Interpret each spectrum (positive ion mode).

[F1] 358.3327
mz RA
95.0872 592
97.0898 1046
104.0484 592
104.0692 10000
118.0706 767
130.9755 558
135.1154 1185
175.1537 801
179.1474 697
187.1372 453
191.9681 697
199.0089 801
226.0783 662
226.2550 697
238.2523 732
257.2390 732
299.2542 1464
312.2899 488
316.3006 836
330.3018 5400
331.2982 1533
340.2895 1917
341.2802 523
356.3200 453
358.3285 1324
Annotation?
Best ion formula, uncertain: C21H44NO3+. A better scan would help confirm this. tR 5.3 min.

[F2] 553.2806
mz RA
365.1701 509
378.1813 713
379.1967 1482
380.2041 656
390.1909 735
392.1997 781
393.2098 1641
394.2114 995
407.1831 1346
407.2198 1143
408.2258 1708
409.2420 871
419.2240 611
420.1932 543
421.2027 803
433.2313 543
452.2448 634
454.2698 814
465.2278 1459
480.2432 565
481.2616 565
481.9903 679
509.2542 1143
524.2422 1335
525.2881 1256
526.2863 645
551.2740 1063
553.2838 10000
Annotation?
Precursor loses C6H10O4 to 407.2198. Formula: undetermined. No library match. tR 5.3 min.

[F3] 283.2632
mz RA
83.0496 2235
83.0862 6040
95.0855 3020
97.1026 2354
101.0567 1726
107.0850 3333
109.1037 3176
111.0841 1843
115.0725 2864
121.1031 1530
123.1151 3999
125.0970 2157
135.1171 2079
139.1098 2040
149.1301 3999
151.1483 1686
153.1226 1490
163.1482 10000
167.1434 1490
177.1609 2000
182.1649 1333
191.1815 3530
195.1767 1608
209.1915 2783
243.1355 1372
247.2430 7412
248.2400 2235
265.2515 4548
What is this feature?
Precursor loses H2O to 265.2515. Fragments with one fitting formula: 167.1434 C11H19O+, 151.1483 C11H19+, 95.0855 C7H11+, 83.0862 C6H11+, 83.0496 C5H7O+. Formula: undetermined. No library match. tR 5.3 min.

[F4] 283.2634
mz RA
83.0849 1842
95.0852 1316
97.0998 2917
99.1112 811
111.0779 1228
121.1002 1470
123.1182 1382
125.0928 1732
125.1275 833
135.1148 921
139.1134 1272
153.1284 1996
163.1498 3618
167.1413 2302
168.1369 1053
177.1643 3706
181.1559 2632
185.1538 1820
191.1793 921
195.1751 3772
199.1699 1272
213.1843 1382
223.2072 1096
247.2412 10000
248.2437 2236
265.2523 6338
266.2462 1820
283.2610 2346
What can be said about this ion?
Precursor loses H2O to 265.2523, 2 H2O to 247.2412. Formula candidates: C18H35O2+ 0.88. If right, neutral C18H34O2, [M+H]+. Assuming C18H35O2+: assigned ions: 265.2523 C18H33O+, 247.2412 C18H31+, 213.1843 C13H25O2+, 199.1699 C12H23O2+, 195.1751 C13H23O+, 185.1538 C11H21O2+, 121.1002 C9H13+, 95.0852 C7H11+, 83.0849 C6H11+. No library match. tR 5.3 min.

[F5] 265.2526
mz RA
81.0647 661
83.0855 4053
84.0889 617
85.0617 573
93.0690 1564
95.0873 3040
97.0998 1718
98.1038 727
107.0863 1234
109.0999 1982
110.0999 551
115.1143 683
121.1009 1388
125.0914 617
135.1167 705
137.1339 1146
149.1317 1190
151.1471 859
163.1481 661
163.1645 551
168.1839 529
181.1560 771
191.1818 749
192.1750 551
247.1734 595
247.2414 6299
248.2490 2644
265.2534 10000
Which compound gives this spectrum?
Ion formula C18H33O+; adduct and structure open. tR 5.4 min.
Annotated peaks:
- 83.0855 C6H11+
- 93.0690 C7H9+
- 107.0863 C8H11+
- 121.1009 C9H13+
- 135.1167 C10H15+
- 149.1317 C11H17+
- 151.1471 C11H19+
- 163.1481 C12H19+
- 247.2414 C18H31+
- 265.2534 C18H33O+ precursor

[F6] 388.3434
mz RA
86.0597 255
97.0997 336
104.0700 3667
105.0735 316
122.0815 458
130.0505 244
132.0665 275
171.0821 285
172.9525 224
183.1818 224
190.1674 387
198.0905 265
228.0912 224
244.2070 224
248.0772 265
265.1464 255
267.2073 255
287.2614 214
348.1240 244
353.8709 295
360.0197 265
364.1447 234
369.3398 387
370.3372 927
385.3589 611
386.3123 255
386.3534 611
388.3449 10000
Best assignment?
Fragments with one fitting formula: 130.0505 C5H8NO3+, 122.0815 C4H12NO3+, 104.0700 C4H10NO2+, 86.0597 C4H8NO+. Formula candidates: C22H46NO4+ 0.23. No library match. tR 5.5 min.

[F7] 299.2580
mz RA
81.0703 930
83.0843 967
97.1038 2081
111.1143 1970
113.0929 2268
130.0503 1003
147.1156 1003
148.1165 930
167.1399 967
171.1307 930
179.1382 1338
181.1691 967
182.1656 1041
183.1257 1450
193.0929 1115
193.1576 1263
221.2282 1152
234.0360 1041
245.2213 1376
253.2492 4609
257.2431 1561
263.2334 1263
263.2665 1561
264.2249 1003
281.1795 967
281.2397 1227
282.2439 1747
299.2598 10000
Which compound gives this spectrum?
Fragments with one fitting formula: 81.0703 C6H9+. Formula: undetermined. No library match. tR 5.6 min.

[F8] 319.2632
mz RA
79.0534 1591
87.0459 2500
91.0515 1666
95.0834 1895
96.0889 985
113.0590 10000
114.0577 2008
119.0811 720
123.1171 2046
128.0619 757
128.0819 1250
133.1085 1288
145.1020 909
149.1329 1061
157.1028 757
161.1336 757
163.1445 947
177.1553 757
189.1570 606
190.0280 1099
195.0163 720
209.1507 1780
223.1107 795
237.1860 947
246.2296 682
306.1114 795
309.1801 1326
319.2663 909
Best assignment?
Ion formula C21H35O2+; adduct and structure open. tR 5.6 min.
